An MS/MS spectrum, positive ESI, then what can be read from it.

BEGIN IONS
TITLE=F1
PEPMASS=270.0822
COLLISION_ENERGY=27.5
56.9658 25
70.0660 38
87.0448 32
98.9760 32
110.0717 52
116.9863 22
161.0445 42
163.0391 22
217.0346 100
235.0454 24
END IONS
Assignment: Losses from the precursor: H2O + NH3 to 235.0454. By mass alone: 161.0445 C6H9O5+, 110.0717 C5H8N3+. Often a marker: 110.0717 (histidine immonium); isomers are possible.

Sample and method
Study organism: Phyllostachys edulis
Acquired on: Q Exactive
Title: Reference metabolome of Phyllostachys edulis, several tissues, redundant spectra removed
